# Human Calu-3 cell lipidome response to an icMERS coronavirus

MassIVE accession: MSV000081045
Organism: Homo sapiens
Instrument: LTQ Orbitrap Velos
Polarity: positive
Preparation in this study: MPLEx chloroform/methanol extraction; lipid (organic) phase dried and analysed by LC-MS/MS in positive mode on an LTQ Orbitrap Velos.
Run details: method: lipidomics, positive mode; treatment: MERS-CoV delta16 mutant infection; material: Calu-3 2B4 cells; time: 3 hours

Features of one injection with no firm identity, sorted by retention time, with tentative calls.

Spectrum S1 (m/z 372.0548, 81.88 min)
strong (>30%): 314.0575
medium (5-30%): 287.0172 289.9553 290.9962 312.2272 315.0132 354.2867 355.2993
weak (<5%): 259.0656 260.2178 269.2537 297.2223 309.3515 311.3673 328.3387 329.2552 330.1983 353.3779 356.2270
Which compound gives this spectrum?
Likely inorganic or metal-containing ion. This scan alone may not settle the call. (p = 0.67)

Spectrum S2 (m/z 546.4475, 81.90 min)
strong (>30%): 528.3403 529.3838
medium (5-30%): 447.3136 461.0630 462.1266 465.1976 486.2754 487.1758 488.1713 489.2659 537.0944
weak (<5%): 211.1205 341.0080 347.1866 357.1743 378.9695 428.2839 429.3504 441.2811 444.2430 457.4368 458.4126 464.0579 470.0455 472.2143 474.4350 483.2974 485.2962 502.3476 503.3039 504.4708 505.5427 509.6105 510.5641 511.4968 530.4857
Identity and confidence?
Tentative composition C34H60NO4+. This scan alone may not settle the call. Some main peaks are unassigned, so the spectrum may be mixed.

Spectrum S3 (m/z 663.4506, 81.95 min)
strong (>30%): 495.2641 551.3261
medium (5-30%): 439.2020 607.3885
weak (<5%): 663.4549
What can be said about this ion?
[M+H]+ of C42H63O4P; best candidate, uncertain: Tris(2,4-di-tert-butylphenyl)phosphate, CC(C)(C)c1ccc(OP(=O)(Oc2ccc(C(C)(C)C)cc2C(C)(C)C)Oc2ccc(C(C)(C)C)cc2C(C)(C)C)c(C(C)(C)C)c1. Likely class: Organic phosphoric acids and derivatives. (p = 0.54).
Candidates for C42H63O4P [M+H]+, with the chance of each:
Tris(2,4-di-tert-butylphenyl)phosphate, CC(C)(C)c1ccc(OP(=O)(Oc2ccc(C(C)(C)C)cc2C(C)(C)C)Oc2ccc(C(C)(C)C)cc2C(C)(C)C)c(C(C)(C)C)c1: 0.54
tris(3,5-ditert-butylphenyl) phosphate, CC(C)(C)c1cc(OP(=O)(Oc2cc(C(C)(C)C)cc(C(C)(C)C)c2)Oc2cc(C(C)(C)C)cc(C(C)(C)C)c2)cc(C(C)(C)C)c1: 0.04
other: 0.42
Peak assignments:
663.4549: C42H64O4P+ (precursor)
607.3885: C38H56O4P+
551.3261: C34H48O4P+
495.2641: C30H40O4P+
439.2020: C26H32O4P+

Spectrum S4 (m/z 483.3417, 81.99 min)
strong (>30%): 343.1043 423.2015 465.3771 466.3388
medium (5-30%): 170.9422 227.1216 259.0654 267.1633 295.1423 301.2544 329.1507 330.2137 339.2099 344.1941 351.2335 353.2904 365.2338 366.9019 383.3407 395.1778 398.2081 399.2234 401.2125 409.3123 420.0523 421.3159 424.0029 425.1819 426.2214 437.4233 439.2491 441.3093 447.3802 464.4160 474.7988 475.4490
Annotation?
Tentative composition C29H48NaO4+. Another ion of the same compound would help confirm this.

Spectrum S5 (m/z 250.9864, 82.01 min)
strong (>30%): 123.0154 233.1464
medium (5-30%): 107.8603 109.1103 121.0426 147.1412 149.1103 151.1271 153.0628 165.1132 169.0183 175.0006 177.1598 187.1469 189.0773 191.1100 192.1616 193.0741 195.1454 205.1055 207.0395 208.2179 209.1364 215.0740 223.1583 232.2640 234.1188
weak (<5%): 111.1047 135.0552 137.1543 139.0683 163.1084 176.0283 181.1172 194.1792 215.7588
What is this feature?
Likely inorganic or metal-containing ion. This scan alone may not settle the call. (p = 0.78)

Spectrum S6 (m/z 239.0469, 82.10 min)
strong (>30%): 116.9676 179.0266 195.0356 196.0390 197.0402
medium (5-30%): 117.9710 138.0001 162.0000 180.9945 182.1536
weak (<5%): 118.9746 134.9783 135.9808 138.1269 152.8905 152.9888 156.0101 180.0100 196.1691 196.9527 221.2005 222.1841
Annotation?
Likely inorganic or metal-containing ion. This scan alone may not settle the call. (p = 0.78)

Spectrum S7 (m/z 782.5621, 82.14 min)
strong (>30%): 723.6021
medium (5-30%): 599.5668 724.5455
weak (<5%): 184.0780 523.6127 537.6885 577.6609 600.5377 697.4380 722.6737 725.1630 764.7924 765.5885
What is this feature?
Composition C42H82NNaO8P+; not identified further. This scan alone may not settle the call.

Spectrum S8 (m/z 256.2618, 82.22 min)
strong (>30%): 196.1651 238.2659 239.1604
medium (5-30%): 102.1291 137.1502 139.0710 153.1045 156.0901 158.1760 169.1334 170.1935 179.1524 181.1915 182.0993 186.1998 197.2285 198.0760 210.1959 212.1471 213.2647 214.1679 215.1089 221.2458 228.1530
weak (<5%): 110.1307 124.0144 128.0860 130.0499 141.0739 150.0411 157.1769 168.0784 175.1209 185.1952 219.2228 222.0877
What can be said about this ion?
Tentative composition C16H34NO+. Some main peaks are unassigned, so the spectrum may be mixed.
